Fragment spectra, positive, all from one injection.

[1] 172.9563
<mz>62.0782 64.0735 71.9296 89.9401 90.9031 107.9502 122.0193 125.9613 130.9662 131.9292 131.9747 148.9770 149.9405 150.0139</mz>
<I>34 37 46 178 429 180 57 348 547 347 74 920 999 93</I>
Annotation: Reads as inorganic or metal-containing ion. Retention 362 s.

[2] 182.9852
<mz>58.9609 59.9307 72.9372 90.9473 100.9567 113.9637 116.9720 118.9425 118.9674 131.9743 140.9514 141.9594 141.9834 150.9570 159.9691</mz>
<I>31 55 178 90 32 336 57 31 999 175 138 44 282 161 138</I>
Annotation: Reads as inorganic or metal-containing ion. Retention 370 s.

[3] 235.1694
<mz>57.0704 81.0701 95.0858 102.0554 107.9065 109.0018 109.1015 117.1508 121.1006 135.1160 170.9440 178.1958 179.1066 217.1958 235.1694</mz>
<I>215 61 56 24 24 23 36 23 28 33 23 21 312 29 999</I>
<ann>"C4H9+ from *C(C)(C)C" "C6H9+" "C7H11+" "" "" "" "C8H13+" "" "C9H13+" "C10H15+" "" "" "C11H15O2+ from *c1cc(C=O)cc(C(C)(C)C)c1O" "" "precursor"</ann>
Annotation: Likely 3,5-Ditert-butyl-4-hydroxybenzaldehyde, CC(C)(C)c1cc(C=O)cc(C(C)(C)C)c1O (C15H22O2, [M+H]+). Retention 379 s.
Candidates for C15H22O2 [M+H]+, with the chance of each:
3,5-Ditert-butyl-4-hydroxybenzaldehyde, CC(C)(C)c1cc(C=O)cc(C(C)(C)C)c1O: 0.83
3,5-Di-tert-butylsalicylaldehyde, CC(C)(C)c1cc(C=O)c(O)c(C(C)(C)C)c1: 0.06
none of these: 0.11

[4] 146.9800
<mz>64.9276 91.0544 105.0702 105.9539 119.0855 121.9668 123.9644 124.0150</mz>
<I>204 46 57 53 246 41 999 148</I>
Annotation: Reads as inorganic or metal-containing ion. This scan alone may not settle the call. Retention 370 s.

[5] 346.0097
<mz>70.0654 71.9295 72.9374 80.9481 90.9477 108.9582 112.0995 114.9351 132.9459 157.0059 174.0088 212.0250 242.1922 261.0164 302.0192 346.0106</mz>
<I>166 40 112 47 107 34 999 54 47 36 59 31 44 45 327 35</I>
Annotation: Neutral losses: CO2 to 302.0192. By mass alone: 70.0654 C4H8N+. Possible markers: 70.0654 (proline immonium). Retention 370 s.

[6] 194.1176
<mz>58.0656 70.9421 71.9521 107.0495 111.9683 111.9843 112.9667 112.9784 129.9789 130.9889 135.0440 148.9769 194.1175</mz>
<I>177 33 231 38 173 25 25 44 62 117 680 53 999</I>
<ann>"C3H8N+" "" "" "C7H7O+ loss of C4H9NO" "" "" "" "" "" "" "C8H7O2+ loss of C3H9N" "" "precursor"</ann>
Annotation: Ion C11H16NO2+, likely [M]+ of C11H16NO2; structure open. Retention 374 s.
Candidates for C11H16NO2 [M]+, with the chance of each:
(4-carboxyphenyl)methyl-trimethylazanium, C[N+](C)(C)Cc1ccc(C(=O)O)cc1: 0.48
(3-carboxyphenyl)methyl-trimethylazanium, C[N+](C)(C)Cc1cccc(C(=O)O)c1: 0.03
none of these: 0.49

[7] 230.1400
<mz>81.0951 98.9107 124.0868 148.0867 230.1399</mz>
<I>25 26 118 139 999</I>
<ann>"" "" "C6H10N3+" "C8H10N3+ loss of C4H6N2" "precursor"</ann>
Annotation: Tentative composition C12H16N5+. Retention 361 s.

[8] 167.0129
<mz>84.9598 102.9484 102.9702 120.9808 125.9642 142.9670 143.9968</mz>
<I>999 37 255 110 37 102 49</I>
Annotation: Reads as inorganic or metal-containing ion. Retention 381 s.

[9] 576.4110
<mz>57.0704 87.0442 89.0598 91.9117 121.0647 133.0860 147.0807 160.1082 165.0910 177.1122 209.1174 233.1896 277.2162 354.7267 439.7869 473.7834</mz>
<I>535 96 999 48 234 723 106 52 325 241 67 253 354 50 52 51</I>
<ann>"C4H9+" "C4H7O2+" "C4H9O2+" "" "C8H9O+" "C6H13O3+" "C10H11O+" "" "C10H13O2+" "C8H17O4+" "C12H17O3+" "C16H25O+" "C18H29O2+" "" "" ""</ann>
Annotation: Tentatively Anapoe-X-114, CC(C)(C)CC(C)(C)c1ccc(OCCOCCOCCOCCOCCOCCOCCOCCO)cc1 (C30H54O9, [M+NH4]+). Retention 387 s.
Candidates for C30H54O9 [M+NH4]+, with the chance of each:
Anapoe-X-114, CC(C)(C)CC(C)(C)c1ccc(OCCOCCOCCOCCOCCOCCOCCOCCO)cc1: 0.52
CCCCCCCCc1ccc(OCCOCCOCCOCCOCCOCCOCCOCCO)cc1: 0.11
none of these: 0.37

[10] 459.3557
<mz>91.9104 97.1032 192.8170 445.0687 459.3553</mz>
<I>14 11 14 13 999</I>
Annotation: Tentative composition C26H48N2NaO3+. Another ion of the same compound would help confirm this. Retention 378 s.

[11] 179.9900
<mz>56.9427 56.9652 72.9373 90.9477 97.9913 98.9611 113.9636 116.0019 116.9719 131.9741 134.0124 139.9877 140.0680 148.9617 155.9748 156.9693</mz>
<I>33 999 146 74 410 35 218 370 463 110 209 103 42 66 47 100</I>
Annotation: Reads as inorganic or metal-containing ion. Retention 377 s.

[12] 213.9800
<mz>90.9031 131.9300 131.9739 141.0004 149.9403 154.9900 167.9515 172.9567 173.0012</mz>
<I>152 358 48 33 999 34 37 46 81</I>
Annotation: Reads as inorganic or metal-containing ion. Retention 367 s.

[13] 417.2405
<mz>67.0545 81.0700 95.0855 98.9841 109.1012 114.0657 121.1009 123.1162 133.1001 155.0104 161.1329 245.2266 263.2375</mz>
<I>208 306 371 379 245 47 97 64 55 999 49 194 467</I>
<ann>"C5H7+" "C6H9+" "C7H11+" "H4O4P+" "C8H13+" "" "C9H13+" "C9H15+" "" "C3H8O5P+" "C12H17+" "C18H29+" "C18H31O+"</ann>
Annotation: Tentative composition C21H38O6P+. Retention 387 s.
Candidates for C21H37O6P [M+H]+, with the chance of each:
CPA(18:2(9Z,12Z)/0:0), CCCCCC=CCC=CCCCCCCCC(=O)OCC1COP(=O)(O)O1: 0.43
none of these: 0.57

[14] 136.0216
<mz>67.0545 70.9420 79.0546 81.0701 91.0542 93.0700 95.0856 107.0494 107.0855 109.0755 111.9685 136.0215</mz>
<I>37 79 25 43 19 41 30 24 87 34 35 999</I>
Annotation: Tentative composition C7H6NS+. Retention 379 s.

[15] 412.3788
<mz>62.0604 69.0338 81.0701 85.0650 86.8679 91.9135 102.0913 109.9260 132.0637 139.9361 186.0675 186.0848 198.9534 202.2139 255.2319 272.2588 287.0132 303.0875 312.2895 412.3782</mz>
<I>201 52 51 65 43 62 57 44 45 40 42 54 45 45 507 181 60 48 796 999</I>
<ann>"C2H8NO+" "C4H5O+" "C6H9+" "C5H9O+" "" "" "C5H12NO+" "" "" "" "" "" "" "" "C16H31O2+" "C16H34NO2+" "" "" "C19H38NO2+" "precursor"</ann>
Annotation: Ion C25H50NO3+, likely [M+H]+ of C25H49NO3; structure open. Class: Fatty Acyls. Retention 385 s.
Candidates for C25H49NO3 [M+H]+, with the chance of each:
CCCCCCCCCCCCCC(=O)OCCN1C(C)(C)CC(O)CC1(C)C (in silico): 0.18
none of these: 0.82

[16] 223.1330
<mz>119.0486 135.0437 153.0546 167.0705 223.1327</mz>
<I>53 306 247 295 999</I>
<ann>"C8H7O+" "C8H7O2+ loss of C5H12O" "C8H9O3+ loss of C5H10" "C9H11O3+ loss of C4H8" "precursor"</ann>
Annotation: Ion C13H19O3+, likely [M+H]+ of C13H18O3; structure open. Retention 361 s.

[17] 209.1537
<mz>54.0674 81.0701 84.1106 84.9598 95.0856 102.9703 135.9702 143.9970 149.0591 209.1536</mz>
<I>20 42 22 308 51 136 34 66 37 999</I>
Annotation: Composition C13H21O2+; not identified further. This scan alone may not settle the call. Retention 376 s.

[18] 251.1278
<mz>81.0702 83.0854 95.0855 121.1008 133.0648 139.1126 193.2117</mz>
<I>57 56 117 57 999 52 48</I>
<ann>"C6H9+" "C6H11+" "C7H11+" "C9H13+" "C9H9O+" "C9H15O+" ""</ann>
Annotation: Ion C14H19O4+, likely [M+H]+ of C14H18O4; structure open. Retention 379 s.

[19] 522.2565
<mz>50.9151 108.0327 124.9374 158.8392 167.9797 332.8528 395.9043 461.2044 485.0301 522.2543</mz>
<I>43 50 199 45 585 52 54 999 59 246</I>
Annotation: Candidate ion formulas, none certain: C24H46NO5P2S+ (score 0.16, explains 62%). Retention 359 s.

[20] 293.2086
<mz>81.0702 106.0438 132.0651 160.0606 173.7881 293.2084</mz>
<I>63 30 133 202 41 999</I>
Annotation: Tentative composition C16H30NaO3+. Another ion of the same compound would help confirm this. Retention 387 s.

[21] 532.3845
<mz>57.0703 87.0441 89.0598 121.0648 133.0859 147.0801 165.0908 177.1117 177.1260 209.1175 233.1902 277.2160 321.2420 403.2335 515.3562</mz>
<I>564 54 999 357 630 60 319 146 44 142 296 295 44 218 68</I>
<ann>"C4H9+ from *C(C)(C)C" "C4H7O2+" "" "C8H9O+" "" "C10H11O+" "C10H13O2+" "" "" "C12H17O3+" "C16H25O+ from *CCOc1ccc(C(C)(C)CC(C)(C)C)cc1" "C18H29O2+ from *CCOCCOc1ccc(C(C)(C)CC(C)(C)C)cc1" "" "C20H35O8+ from *c1ccc(OCCOCCOCCOCCOCCOCCOCCO)cc1" "C28H51O8+ loss of NH3"</ann>
Annotation: Likely CC(C)(C)CC(C)(C)c1ccc(OCCOCCOCCOCCOCCOCCOCCO)cc1 (C28H50O8, [M+NH4]+). Class: Benzene and substituted derivatives. Retention 388 s.
Candidates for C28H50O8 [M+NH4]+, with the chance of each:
CC(C)(C)CC(C)(C)c1ccc(OCCOCCOCCOCCOCCOCCOCCO)cc1: 0.78
none of these: 0.22

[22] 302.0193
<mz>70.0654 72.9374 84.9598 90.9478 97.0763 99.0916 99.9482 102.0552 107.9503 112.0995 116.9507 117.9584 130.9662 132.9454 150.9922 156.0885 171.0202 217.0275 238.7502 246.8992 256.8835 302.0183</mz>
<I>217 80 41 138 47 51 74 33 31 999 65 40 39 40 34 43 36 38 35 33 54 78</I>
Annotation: By mass alone: 99.0916 C5H11N2+, 70.0654 C4H8N+. Possible markers: 70.0654 (proline immonium). Retention 372 s.

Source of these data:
Source: Homo sapiens
Mass spectrometer: Q Exactive
Time: Visit2
Clinical group: sleep deprivation
Extract: methanol-water (4:1)
Sampling clock time: 11:15
Material: blood plasma
Method: C18 positive mode Q Exactive
Title: ONR Primary - Human-Plasma
Accession: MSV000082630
